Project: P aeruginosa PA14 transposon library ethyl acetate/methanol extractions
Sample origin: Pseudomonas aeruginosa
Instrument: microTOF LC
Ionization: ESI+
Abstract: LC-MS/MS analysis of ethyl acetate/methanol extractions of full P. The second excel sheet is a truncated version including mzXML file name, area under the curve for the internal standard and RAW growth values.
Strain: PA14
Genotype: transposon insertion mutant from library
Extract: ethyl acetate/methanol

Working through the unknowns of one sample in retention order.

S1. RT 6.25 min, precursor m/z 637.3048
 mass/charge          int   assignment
     581.248        1.000 C29H43O8P2+ (loss of C4H8)
     393.084        0.762 C15H23O8P2+
     337.024        0.700
     525.178        0.296 C25H35O8P2+ (loss of C8H16)
     582.238        0.179
     469.118        0.176 C21H27O8P2+ (loss of C12H24)
     394.088        0.133
     526.172        0.108
     147.119        0.104
     338.023        0.067
     583.236        0.064
     313.120        0.063
     227.048        0.057
     434.459        0.051
Assignment: Ion formula probably C33H51O8P2+.
Structure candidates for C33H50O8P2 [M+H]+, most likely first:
47% CC(C)(C)c1ccc(OP2(=O)OCC3(CO2)COP(=O)(Oc2ccc(C(C)(C)C)cc2C(C)(C)C)OC3)c(C(C)(C)C)c1
53% something else

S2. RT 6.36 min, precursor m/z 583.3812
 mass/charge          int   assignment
     583.377        1.000 C30H56NaO9+ precursor
     239.159        0.412 C12H24NaO3+
     437.321        0.318 C24H46NaO5+ (loss of C6H10O4)
     438.327        0.236
     385.222        0.193
     267.193        0.172
     211.133        0.125  C12H19O3+
     286.181        0.113
     345.958        0.111
     187.067        0.103
     357.183        0.094
     296.204        0.086
     340.326        0.069
     270.182        0.067
Assignment: C30H56NaO9+; most likely C30H56O9 as [M+Na]+. No structure assigned. This scan alone may not settle the call.
Structure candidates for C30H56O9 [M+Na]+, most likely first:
45% CCCCCCCCCC(CC(=O)O)OC(=O)CC(CCCCCCCCC)OC1OC(C)C(O)C(O)C1O
55% something else

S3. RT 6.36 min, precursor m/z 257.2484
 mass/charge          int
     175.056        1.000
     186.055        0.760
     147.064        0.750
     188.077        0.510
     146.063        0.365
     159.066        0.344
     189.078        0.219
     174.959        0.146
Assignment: Ion formula probably C16H33O2+. This scan alone may not settle the call. Some main peaks are unassigned, so the spectrum may be mixed.

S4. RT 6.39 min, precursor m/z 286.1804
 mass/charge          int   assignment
     286.179        1.000 C18H24NO2+ precursor
     186.056        0.913 C11H8NO2+ (loss of C7H16)
     175.063        0.722
     188.067        0.271
     176.067        0.161
     202.085        0.142 C12H12NO2+ (loss of C6H12)
     200.066        0.139
     187.061        0.124
     146.062        0.115 C9H8NO+ (loss of C9H16O)
     174.057        0.111 C10H8NO2+ (loss of C8H16)
     273.221        0.100
     147.067        0.091
     159.068        0.084
     201.073        0.076
Assignment: C18H24NO2+; most likely C18H23NO2 as [M+H]+. No structure assigned.
Structure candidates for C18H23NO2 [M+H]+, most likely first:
32% 1-hydroxy-2-(non-1-en-1-yl)quinolin-4-one, CCCCCCCC=Cc1cc(=O)c2ccccc2n1O
4% 1-hydroxy-2-[(E)-non-2-enyl]quinolin-4-one, CCCCCCC=CCc1cc(=O)c2ccccc2n1O
64% something else

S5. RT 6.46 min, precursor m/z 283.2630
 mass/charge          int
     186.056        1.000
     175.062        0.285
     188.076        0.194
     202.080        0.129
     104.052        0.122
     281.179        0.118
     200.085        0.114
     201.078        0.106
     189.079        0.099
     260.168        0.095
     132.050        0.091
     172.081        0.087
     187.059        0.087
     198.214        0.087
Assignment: Ion formula probably C18H35O2+. This scan alone may not settle the call. Some main peaks are unassigned, so the spectrum may be mixed.

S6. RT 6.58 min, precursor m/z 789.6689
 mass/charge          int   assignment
     406.327        1.000
     360.319        0.323
     407.335        0.203
     361.320        0.082
     191.055        0.068   C7H11O6+
     276.061        0.061
     195.147        0.060
     260.161        0.047 C14H23NNaO2+
     184.071        0.042
     289.002        0.039
     262.062        0.033
Assignment: Ion formula probably C46H90N2NaO6+. This scan alone may not settle the call.

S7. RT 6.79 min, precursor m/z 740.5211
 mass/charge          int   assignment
     164.006        1.000
     599.494        0.336
     575.502        0.296
     577.528        0.261 C34H74O4P+ (loss of C5H2NNaO4)
     120.966        0.254
     697.469        0.175
     265.955        0.136
     597.479        0.136
     166.005        0.129
     355.291        0.125
     738.514        0.121
     459.246        0.114
     360.319        0.111
     615.483        0.111
Assignment: C39H76NNaO8P+; most likely C39H76NO8P as [M+Na]+. No structure assigned. Likely class: Glycerophospholipids.

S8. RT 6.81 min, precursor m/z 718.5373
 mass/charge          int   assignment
     577.516        1.000 C37H69O4+ (loss of C2H8NO4P)
     575.495        0.693
     578.521        0.325
     576.498        0.293
     265.252        0.261   C18H33O+
      95.084        0.215
     280.264        0.151  C18H34NO+
     579.543        0.114
     311.265        0.107
     239.246        0.098
     308.295        0.096  C20H38NO+
     339.292        0.094
     480.300        0.094
     282.293        0.087
Assignment: C39H77NO8P+; most likely C39H76NO8P as [M+H]+. No structure assigned. Likely class: Glycerophospholipids.

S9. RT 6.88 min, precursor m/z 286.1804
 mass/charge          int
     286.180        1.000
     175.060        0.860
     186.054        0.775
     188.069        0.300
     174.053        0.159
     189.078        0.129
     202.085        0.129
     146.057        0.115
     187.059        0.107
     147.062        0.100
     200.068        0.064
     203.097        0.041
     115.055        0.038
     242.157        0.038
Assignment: Likely calcium adduct ion: CaC15H29NNa+.

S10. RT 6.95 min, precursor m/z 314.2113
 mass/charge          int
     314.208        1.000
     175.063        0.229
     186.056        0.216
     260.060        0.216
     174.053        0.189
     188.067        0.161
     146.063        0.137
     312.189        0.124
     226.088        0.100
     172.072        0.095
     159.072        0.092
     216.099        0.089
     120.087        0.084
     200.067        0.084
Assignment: Ion formula probably C20H28NO2+.

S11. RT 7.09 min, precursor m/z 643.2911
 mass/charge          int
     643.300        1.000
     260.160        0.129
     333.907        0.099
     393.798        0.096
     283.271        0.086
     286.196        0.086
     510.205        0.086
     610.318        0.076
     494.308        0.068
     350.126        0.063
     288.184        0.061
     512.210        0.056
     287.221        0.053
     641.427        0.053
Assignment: Ion formula probably C33H50NaO7P2+. This ion alone may not settle the call.

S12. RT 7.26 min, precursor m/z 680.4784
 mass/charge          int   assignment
     495.272        1.000
     551.330        0.756 C34H48O4P+ (loss of C8H19N)
     607.394        0.676 C38H56O4P+ (loss of C4H11N)
     439.212        0.474
     496.270        0.343
     663.453        0.268 C42H64O4P+ (loss of NH3)
     552.339        0.249
     440.211        0.235
     666.474        0.188
     383.137        0.183 C22H24O4P+
     608.398        0.183
     664.477        0.178
     307.194        0.160
     575.351        0.146
Assignment: Ion formula probably C42H67NO4P+. Likely class: Organic phosphoric acids and derivatives.

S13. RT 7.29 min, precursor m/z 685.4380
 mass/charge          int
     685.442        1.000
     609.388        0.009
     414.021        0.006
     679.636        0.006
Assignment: Ion formula C42H63NaO4P+; adduct and structure open. This ion alone may not settle the call.

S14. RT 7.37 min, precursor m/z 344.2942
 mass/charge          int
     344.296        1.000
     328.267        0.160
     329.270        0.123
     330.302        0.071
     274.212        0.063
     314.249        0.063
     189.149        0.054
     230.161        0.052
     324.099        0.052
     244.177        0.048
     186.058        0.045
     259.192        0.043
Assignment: Ion formula probably C23H38NO+. This scan alone may not settle the call.

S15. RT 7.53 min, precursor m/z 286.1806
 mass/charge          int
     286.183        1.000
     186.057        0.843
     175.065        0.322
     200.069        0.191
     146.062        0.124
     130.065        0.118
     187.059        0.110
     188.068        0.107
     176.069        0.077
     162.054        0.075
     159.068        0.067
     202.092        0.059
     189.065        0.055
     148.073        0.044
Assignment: Likely calcium adduct ion: CaC15H29NNa+.

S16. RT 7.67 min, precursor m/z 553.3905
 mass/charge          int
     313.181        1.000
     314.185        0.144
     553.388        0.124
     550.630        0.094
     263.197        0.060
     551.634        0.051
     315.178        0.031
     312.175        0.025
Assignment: [M+Na]+ of C30H58O5S; probably CCCCCCCCCCCCOC(=O)CCSCCC(=O)OCCCCCCC(O)CCCCC or a near isomer. Likely class: Carboxylic acids and derivatives. This ion alone may not settle the call.

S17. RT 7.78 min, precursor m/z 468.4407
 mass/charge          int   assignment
     368.351        1.000 C23H46NO2+ (loss of C6H12O)
     311.294        0.620 C20H39O2+ (loss of C9H19NO)
     468.443        0.417 C29H58NO3+ precursor
     102.089        0.305
     370.366        0.109 C23H48NO2+ (loss of C6H10O)
     466.309        0.109
     414.381        0.084
     256.172        0.081
     312.295        0.075
     189.157        0.065
     428.380        0.065
     302.207        0.059
     369.362        0.050
Assignment: Tentatively CCCCCCCCCCCCCCCCCC(=O)OCCN1C(C)(C)CC(O)CC1(C)C or a related isomer (C29H57NO3, [M+H]+).
Structure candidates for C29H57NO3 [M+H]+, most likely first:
68% CCCCCCCCCCCCCCCCCC(=O)OCCN1C(C)(C)CC(O)CC1(C)C
32% something else

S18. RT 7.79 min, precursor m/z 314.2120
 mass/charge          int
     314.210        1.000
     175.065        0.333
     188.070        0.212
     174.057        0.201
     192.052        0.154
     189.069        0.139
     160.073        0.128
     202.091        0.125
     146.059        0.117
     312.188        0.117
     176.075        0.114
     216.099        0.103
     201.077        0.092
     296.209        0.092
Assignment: C20H28NO2+; most likely C20H27NO2 as [M+H]+. No structure assigned.

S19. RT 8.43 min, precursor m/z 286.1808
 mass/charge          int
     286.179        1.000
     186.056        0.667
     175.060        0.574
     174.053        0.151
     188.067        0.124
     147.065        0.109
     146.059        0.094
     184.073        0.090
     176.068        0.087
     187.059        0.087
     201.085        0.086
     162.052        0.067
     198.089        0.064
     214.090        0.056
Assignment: Ion formula probably C18H24NO2+. This scan alone may not settle the call.
